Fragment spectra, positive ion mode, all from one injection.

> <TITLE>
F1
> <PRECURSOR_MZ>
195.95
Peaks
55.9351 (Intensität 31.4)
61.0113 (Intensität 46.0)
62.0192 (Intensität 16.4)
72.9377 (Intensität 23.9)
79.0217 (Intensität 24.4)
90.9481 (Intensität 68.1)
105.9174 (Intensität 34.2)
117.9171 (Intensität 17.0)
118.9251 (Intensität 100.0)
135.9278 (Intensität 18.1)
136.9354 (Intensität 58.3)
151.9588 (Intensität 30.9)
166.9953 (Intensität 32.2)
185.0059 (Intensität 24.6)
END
Likely inorganic or metal-containing ion. Observed at 176 s.

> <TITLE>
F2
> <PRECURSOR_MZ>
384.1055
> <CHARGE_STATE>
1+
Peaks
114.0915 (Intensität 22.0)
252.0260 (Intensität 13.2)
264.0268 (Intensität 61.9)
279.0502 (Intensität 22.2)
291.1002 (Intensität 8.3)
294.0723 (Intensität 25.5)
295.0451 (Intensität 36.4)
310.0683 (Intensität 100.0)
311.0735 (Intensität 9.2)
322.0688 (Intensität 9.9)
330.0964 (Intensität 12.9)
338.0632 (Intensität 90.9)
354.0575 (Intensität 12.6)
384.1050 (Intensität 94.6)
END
Small ions: 114.0915 C6H12NO+. No confident formula. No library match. Observed at 177 s.

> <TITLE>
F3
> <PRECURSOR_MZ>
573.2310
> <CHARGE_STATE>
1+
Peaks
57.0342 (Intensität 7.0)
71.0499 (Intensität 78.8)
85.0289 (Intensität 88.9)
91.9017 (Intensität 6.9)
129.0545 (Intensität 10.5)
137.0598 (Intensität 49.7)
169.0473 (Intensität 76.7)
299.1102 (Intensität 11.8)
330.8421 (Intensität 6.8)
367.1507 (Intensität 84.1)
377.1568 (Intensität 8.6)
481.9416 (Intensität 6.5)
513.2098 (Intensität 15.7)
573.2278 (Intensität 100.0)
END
Small ions: 129.0545 C6H9O3+, 85.0289 C4H5O2+, 71.0499 C4H7O+. No confident formula. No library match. Observed at 178 s.

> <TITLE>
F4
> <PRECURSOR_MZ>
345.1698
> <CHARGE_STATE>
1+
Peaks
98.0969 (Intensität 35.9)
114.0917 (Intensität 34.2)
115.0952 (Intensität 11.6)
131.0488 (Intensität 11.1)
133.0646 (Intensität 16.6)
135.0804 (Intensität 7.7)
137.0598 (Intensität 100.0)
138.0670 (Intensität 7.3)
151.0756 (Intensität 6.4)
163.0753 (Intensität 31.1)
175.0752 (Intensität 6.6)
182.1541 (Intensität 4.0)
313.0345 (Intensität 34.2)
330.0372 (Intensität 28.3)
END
Small ions: 135.0804 C9H11O+, 114.0917 C6H12NO+, 98.0969 C6H12N+. No confident formula. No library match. Observed at 178 s.

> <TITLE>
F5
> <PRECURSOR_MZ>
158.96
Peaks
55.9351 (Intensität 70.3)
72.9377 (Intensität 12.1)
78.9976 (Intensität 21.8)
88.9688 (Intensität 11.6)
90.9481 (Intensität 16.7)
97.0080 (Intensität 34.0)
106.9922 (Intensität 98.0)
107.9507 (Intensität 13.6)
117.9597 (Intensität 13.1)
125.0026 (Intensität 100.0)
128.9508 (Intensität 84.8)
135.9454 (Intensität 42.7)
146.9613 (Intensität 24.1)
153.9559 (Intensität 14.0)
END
Likely inorganic or metal-containing ion. Observed at 179 s.

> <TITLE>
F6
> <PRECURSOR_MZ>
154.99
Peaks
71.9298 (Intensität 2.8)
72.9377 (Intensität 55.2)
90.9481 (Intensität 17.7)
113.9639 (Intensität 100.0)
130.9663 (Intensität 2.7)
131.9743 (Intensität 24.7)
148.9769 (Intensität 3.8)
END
Likely inorganic or metal-containing ion. Observed at 180 s.

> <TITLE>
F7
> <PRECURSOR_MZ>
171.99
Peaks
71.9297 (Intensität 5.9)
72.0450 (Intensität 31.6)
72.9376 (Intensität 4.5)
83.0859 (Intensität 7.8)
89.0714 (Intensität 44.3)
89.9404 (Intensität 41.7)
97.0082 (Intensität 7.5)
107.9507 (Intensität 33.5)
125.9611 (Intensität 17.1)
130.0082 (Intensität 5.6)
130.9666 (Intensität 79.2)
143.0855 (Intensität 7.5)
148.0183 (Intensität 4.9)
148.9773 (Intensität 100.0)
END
Likely inorganic or metal-containing ion. Observed at 181 s.

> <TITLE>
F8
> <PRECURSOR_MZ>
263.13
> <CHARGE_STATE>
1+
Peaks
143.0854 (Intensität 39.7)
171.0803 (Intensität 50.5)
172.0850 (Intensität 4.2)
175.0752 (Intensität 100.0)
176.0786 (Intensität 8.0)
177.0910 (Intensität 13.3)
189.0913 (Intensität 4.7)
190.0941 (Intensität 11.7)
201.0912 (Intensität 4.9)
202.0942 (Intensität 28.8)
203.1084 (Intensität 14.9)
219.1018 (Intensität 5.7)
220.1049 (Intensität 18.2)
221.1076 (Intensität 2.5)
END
Small ions: 143.0854 C11H11+. No confident formula. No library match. Observed at 182 s.

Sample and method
Organism: Euphorbiaceae
Acquired on: Q-Exactive Plus
Preparation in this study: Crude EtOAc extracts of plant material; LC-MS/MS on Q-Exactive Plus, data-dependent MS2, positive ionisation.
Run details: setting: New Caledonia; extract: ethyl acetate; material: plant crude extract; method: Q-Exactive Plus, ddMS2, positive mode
Project: New Caledonian Euphorbiaceae part2
